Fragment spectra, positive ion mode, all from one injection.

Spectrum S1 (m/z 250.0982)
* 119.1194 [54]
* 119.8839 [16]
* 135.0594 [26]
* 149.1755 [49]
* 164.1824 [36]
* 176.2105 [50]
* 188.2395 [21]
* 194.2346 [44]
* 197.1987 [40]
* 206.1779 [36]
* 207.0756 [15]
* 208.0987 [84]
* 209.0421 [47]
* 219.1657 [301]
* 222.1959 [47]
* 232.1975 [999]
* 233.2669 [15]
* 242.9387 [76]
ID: Composition C14H17ClNO+; not identified further. This scan alone may not settle the call. Much of the strong signal is not assigned to this ion. RT 8.7 min.

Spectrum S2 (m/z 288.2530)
* 106.0860 [999] (C4H12NO2+)
* 162.8551 [10]
* 171.9239 [13]
* 184.0177 [113]
* 227.2004 [361] (C14H27O2+)
* 270.2426 [45] (C16H32NO2+)
* 288.2529 [558] (precursor)
ID: [M+H]+ of C16H33NO3; probably Lauryl diethanolamide, CCCCCCCCCCCC(=O)N(CCO)CCO or a near isomer. Likely class: Fatty Acyls. (p = 0.83). RT 8.8 min.
Ranked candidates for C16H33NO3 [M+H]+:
  0.43 Lauryl diethanolamide, CCCCCCCCCCCC(=O)N(CCO)CCO
  0.57 something else

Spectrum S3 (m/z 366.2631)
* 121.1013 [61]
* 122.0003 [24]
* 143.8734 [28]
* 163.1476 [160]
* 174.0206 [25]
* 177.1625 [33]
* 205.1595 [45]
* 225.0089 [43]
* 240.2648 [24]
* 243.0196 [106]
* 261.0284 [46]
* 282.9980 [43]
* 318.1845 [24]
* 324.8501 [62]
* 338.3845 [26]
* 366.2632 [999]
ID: Ion formula probably C21H36NO4+. RT 8.8 min.

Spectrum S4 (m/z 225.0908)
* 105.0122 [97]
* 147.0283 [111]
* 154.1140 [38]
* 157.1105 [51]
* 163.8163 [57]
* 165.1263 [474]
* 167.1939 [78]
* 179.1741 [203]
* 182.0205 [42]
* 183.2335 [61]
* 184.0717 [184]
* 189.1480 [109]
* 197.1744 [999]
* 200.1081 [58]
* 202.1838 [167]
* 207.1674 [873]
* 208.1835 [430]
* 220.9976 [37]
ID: Composition C15H13O2+; not identified further. This scan alone may not settle the call. Much of the strong signal is not assigned to this ion. RT 9.0 min.

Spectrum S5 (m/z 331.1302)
* 98.9838 [22]
* 99.0436 [11]
* 101.0592 [59] (C5H9O2+)
* 139.1112 [11]
* 175.0151 [735] (C6H8O4P+)
* 181.0262 [16]
* 185.1282 [10]
* 188.9623 [20]
* 227.0465 [67] (C10H12O4P+)
* 231.0778 [228] (C10H16O4P+)
* 243.0735 [9]
* 275.0675 [192] (C11H16O6P+)
* 331.1298 [999] (precursor)
ID: Ion formula probably C15H24O6P+. (p = 0.50). RT 9.1 min.
Ranked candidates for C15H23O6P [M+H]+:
  0.15 CCCCOP(=O)(OCC1(CO)COC1)Oc1ccccc1 (in silico)
  0.85 something else

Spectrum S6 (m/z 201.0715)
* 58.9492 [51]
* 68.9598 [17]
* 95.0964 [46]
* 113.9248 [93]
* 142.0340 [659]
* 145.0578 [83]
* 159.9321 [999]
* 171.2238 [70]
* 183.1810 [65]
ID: Reads as magnesium adduct ion (MgC6H13N2O4+). This scan alone may not settle the call. (p = 0.79). RT 9.5 min.

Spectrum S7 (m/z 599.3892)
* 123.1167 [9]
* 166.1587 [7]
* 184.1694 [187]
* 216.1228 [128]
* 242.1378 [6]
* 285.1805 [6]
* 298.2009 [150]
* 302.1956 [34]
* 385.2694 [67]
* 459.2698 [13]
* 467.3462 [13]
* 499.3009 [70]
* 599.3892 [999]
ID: Ranked ion formulas (unconfirmed): C31H55N2O9+ 0.32. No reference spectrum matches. RT 9.5 min.

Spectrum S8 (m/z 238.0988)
* 81.0937 [15]
* 111.0615 [19]
* 124.0597 [30]
* 154.1887 [24]
* 155.0525 [36]
* 157.9510 [10]
* 160.0464 [41]
* 165.0972 [15]
* 178.0660 [50]
* 178.9548 [55]
* 195.8967 [16]
* 197.0062 [21]
* 207.1033 [500]
* 220.0655 [999] (C13H13ClO+•)
* 221.1228 [147]
ID: Composition C13H17ClNO+; not identified further. Likely class: Benzene and substituted derivatives. This scan alone may not settle the call. (p = 0.98). RT 9.5 min.

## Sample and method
Organism or sample type: Papio anubis
MS platform: LTQ Orbitrap Velos (Thermo Scientific)
Material: fetal cardiac tissue
Data set: MetaboLights MTBLS426 - GNPS Sexual dimorphism in the fetal cardiac response to maternal nutrient restriction.
